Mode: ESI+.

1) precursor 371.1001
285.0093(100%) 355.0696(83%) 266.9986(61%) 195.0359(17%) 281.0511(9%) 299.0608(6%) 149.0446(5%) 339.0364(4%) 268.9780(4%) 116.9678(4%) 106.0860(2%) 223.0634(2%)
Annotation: Likely siloxane background ion. (p = 0.95). Retention time: 1523 s.

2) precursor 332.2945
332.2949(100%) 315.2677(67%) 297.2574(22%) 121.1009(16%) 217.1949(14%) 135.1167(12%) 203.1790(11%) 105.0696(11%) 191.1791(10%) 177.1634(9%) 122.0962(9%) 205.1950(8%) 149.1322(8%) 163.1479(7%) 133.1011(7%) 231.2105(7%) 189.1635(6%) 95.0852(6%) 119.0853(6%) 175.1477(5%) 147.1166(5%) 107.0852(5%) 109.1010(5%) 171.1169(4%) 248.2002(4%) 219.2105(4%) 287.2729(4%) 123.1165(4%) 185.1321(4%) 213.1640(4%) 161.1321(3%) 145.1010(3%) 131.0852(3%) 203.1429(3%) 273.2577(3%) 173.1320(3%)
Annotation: A weak lead: FA 22:4 amide, C22H37NO, [M+H]+. (p = 0.67). Retention time: 1548 s.

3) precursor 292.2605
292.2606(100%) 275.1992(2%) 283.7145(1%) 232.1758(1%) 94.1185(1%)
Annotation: Best ion formula, uncertain: C17H35NNaO+. Another ion of the same compound would help confirm this. Retention time: 1510 s.

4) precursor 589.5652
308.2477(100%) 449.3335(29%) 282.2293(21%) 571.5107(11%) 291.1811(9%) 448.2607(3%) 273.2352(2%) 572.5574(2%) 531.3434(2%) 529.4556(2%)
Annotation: Best ion formula, uncertain: C38H73N2O2+. A better scan would help confirm this. Retention time: 1545 s.

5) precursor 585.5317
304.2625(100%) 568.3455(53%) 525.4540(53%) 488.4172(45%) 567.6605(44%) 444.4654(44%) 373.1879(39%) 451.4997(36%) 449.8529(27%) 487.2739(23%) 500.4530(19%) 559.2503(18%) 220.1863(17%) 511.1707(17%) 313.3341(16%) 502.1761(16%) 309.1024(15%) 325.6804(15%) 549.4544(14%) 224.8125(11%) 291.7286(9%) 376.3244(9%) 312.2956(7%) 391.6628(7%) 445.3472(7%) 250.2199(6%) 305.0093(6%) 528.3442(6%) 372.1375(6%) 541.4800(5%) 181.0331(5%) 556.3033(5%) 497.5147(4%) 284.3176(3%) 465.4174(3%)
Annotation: The ion is C36H70N2NaO2+. Another ion of the same compound would help confirm this. Retention time: 1518 s.

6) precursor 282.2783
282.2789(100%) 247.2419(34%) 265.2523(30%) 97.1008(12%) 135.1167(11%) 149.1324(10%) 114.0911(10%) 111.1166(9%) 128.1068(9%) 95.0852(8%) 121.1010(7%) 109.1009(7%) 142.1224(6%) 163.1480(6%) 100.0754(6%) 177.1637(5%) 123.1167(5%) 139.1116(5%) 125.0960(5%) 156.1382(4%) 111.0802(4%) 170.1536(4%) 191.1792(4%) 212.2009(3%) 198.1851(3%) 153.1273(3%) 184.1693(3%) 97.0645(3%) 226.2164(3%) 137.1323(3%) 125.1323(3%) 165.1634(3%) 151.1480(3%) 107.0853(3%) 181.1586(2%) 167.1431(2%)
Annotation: A weak lead: FA 18:1 amide, C18H35NO, [M+H]+. (p = 0.61). Retention time: 1544 s.

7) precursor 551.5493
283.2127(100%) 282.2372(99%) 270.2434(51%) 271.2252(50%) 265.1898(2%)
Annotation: The ion is C35H71N2O2+. A better scan would help confirm this. Much of the strong signal is not assigned to this ion. Retention time: 1502 s.

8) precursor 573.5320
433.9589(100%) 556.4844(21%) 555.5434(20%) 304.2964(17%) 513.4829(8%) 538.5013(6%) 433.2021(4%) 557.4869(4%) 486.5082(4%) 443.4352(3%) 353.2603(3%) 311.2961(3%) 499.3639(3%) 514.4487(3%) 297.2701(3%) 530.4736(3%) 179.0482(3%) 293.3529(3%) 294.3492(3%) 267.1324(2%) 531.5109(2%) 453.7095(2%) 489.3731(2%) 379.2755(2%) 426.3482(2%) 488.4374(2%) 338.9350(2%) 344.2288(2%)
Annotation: Best ion formula, uncertain: C35H70N2NaO2+. Another ion of the same compound would help confirm this. Much of the strong signal is not assigned to this ion. Retention time: 1508 s.

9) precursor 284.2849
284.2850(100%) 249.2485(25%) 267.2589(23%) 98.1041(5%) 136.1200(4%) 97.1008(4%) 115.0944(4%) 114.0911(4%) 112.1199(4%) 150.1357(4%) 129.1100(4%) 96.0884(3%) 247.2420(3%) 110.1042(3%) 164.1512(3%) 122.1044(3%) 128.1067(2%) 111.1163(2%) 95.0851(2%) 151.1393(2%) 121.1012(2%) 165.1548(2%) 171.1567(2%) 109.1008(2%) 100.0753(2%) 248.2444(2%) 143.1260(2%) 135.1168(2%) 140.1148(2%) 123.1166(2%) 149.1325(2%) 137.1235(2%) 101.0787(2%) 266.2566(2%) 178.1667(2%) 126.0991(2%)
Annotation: Neutral losses: NH3 to 267.2589, H2O + NH3 to 249.2485. Retention time: 1518 s.

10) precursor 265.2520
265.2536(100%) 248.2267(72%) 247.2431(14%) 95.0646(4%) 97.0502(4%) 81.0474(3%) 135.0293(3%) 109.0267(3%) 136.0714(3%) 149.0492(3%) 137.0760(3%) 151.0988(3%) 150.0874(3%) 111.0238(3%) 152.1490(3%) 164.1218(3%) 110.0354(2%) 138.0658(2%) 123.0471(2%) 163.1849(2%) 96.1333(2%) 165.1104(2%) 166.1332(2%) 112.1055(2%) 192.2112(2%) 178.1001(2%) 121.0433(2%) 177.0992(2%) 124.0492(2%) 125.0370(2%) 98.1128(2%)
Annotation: The ion is C18H33O+. A better scan would help confirm this. Retention time: 1514 s.

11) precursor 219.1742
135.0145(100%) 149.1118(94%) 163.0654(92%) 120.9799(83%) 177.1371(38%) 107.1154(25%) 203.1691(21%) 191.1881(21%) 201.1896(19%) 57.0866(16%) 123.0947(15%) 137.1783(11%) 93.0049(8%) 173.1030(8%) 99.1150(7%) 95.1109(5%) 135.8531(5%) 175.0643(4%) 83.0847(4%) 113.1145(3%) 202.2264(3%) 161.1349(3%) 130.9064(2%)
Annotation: Best ion formula, uncertain: C15H23O+. A better scan would help confirm this. Much of the strong signal is not assigned to this ion. Retention time: 1540 s.

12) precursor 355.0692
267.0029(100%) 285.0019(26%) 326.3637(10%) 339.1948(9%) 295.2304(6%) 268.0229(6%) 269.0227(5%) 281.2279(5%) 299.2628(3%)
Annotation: Likely siloxane background ion. A better scan would help confirm this. (p = 0.93). Retention time: 1522 s.

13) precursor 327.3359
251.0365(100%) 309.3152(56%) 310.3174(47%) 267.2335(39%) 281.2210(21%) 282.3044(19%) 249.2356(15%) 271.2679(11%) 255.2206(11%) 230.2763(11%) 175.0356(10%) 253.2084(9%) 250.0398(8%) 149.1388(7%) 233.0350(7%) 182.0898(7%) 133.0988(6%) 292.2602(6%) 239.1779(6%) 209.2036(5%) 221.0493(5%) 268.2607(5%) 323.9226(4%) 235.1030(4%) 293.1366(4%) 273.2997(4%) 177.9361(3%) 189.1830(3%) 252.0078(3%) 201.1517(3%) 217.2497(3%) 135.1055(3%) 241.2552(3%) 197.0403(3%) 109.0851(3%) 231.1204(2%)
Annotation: The ion is C20H43N2O+. A better scan would help confirm this. Retention time: 1515 s.

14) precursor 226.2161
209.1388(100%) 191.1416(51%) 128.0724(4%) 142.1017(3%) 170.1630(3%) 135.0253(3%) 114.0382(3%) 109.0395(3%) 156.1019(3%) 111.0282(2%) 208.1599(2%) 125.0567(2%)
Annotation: The ion is C14H28NO+. A better scan would help confirm this. Much of the strong signal is not assigned to this ion. Retention time: 1519 s.

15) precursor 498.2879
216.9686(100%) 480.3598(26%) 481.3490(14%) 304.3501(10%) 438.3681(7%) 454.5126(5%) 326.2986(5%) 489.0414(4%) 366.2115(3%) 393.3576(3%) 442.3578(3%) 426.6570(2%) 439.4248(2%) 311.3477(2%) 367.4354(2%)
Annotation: Best ion formula, uncertain: C26H44NO6S+. A better scan would help confirm this. Retention time: 1528 s.

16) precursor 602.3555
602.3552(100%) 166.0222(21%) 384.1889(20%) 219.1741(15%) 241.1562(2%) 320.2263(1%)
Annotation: [M+Na]+ of C34H49N3O5, probably Cn1c(=O)n(Cc2cc(C(C)(C)C)c(O)c(C(C)(C)C)c2)c(=O)n(Cc2cc(C(C)(C)C)c(O)c(C(C)(C)C)c2)c1=O. Likely class: Benzene and substituted derivatives. (p = 0.77). Retention time: 1532 s.
Chance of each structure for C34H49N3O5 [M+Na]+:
- Cn1c(=O)n(Cc2cc(C(C)(C)C)c(O)c(C(C)(C)C)c2)c(=O)n(Cc2cc(C(C)(C)C)c(O)c(C(C)(C)C)c2)c1=O, p=0.77
- other, p=0.23

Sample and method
Species: Homo sapiens
Acquired on: LTQ Orbitrap Velos
Preparation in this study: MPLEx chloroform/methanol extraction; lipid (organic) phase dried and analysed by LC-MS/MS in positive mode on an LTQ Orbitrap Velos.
Treatment: MERS-CoV delta4b mutant infection
Material: Calu-3 2B4 cells
Method: lipidomics, positive mode
Time: 3 hours
Data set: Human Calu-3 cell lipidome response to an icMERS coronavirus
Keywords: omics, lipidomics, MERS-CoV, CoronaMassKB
